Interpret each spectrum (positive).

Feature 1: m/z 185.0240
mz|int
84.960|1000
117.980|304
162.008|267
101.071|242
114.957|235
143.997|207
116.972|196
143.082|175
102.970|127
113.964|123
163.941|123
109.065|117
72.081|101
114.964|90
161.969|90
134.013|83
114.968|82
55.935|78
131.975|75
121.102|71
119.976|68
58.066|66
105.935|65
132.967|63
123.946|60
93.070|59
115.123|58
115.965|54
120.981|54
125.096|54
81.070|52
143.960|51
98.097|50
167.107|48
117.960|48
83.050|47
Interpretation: Likely inorganic or metal-containing ion. (p = 0.80). Observed at 164 s.

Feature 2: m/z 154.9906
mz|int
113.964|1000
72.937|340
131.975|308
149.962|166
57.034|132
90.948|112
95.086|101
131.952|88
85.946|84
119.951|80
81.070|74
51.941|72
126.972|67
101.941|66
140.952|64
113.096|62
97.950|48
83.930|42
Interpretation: Likely inorganic or metal-containing ion. (p = 0.80). Observed at 166 s.

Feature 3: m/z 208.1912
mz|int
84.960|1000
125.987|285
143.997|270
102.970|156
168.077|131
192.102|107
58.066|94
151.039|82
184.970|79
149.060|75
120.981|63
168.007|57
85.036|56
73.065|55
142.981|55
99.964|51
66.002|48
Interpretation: Best ion formula, uncertain: C10H26NO3+. This scan alone may not settle the call. Much of the strong signal is not assigned to this ion. Observed at 169 s.

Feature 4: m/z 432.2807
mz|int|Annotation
89.060|1000|C4H9O2+ (*CCOCCO)
133.086|653|C6H13O3+ (*CCOCCOCCO)
177.112|155|C8H17O4+ (*CCOCCOCCOCCO)
415.255|97|C18H39O10+ (NH3 lost)
299.799|44|
90.063|44|
242.895|41|
281.722|40|
Interpretation: Likely Nonaethylene glycol, OCCOCCOCCOCCOCCOCCOCCOCCOCCO (C18H38O10, [M+NH4]+). Likely class: Organooxygen compounds. (p = 0.86). Observed at 148 s.
Structure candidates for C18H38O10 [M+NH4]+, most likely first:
- 0.86 Nonaethylene glycol, OCCOCCOCCOCCOCCOCCOCCOCCOCCO
- 0.14 something else

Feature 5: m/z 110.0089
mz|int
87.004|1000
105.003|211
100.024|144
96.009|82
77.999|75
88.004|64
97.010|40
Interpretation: Likely magnesium adduct ion: MgC3H4NO2+. (p = 0.94). Observed at 158 s.

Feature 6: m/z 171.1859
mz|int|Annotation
100.112|1000|C6H14N+ (C4H9N lost)
142.147|402|
148.977|219|
130.967|212|
89.071|126|
113.108|123|C6H13N2+ (C4H10 lost)
150.014|101|
111.081|90|
171.186|88|precursor
128.144|86|C8H18N+ (C2H5N lost)
125.097|80|
88.953|77|
72.081|74|C4H10N+ (C6H13N lost)
149.941|72|
122.020|68|
101.116|63|
83.086|61|C6H11+ (C4H12N2 lost)
125.961|48|
86.097|48|C5H12N+ (C5H11N lost)
71.050|47|
89.940|47|
72.045|44|
Interpretation: Likely formula C10H22N2 ([M+H]+, ion C10H23N2+). (p = 0.87). Observed at 165 s.
Structure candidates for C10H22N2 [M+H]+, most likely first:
- 0.17 N,N,N',N'-tetraethylethene-1,2-diamine, CCN(C=CN(CC)CC)CC
- 0.83 something else

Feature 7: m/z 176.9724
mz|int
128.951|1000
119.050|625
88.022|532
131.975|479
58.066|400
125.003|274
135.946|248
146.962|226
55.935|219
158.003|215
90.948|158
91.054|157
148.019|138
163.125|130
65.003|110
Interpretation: Likely iron adduct ion: FeC3H7NO4+. (p = 0.95). Observed at 165 s.

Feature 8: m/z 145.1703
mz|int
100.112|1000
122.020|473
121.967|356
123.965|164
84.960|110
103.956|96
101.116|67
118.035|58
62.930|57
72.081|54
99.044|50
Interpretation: Likely formula C8H20N2 ([M+H]+, ion C8H21N2+). Much of the strong signal is not assigned to this ion. Observed at 171 s.

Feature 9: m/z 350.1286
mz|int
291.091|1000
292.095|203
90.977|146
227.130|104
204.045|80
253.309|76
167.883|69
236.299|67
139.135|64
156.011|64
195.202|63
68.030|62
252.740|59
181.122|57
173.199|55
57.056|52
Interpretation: Unassigned. Observed at 152 s.

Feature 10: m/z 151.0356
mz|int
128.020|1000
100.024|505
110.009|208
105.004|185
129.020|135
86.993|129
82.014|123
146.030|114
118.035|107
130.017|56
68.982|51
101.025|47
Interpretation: Likely magnesium adduct ion: MgC5H7N2O2+. (p = 0.79). Observed at 161 s.

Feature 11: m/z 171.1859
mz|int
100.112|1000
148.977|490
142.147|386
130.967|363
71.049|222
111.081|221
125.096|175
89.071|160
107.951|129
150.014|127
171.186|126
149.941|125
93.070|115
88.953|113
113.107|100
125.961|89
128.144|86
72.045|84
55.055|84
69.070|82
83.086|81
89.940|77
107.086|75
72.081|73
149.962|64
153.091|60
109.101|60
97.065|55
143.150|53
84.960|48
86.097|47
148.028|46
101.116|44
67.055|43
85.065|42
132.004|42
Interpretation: Likely formula C10H22N2 ([M+H]+, ion C10H23N2+). Much of the strong signal is not assigned to this ion. Observed at 144 s.

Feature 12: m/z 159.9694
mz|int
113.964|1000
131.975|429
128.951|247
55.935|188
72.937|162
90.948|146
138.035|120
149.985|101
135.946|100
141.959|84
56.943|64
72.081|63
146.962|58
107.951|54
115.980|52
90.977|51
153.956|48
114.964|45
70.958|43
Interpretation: Likely inorganic or metal-containing ion. (p = 0.80). Observed at 164 s.

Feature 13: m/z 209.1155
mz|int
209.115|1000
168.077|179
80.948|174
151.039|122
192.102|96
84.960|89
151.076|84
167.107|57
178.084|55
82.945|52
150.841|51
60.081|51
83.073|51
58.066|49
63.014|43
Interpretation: Small ions: 168.077 C7H10N3O2+, 167.107 C10H15O2+, 60.081 C3H10N+, 58.066 C3H8N+. Observed at 153 s.

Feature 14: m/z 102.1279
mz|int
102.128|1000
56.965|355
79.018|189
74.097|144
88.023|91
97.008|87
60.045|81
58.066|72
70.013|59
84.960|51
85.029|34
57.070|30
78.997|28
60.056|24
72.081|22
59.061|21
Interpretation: Likely formula C6H15N ([M+H]+, ion C6H16N+). Observed at 145 s.

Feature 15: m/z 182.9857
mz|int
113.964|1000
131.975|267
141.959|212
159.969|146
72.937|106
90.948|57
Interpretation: Likely inorganic or metal-containing ion. (p = 0.80). Observed at 150 s.

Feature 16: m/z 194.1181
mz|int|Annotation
194.118|1000|precursor
135.044|449|C8H7O2+ (C3H9N lost)
58.066|113|C3H8N+
149.962|98|
172.978|92|
149.060|69|C9H9O2+ (C2H7N lost)
126.972|66|
141.971|66|
89.060|64|
131.951|62|
130.017|49|
170.973|47|
125.965|46|
103.956|42|
136.048|40|
107.086|36|C8H11+ (C3H5NO2 lost)
142.979|36|
83.930|34|
142.968|34|
72.081|30|C4H10N+
59.091|30|
153.127|29|
176.159|27|
53.033|25|
57.024|21|
Interpretation: Best ion formula, uncertain: C11H16NO2+. (p = 0.66). Observed at 157 s.
Structure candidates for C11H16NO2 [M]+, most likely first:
- 0.47 (3-carboxyphenyl)methyl-trimethylazanium, C[N+](C)(C)Cc1cccc(C(=O)O)c1
- 0.05 (4-carboxyphenyl)methyl-trimethylazanium, C[N+](C)(C)Cc1ccc(C(=O)O)cc1
- 0.48 something else

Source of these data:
Sample metadata: blank or medium control
Repository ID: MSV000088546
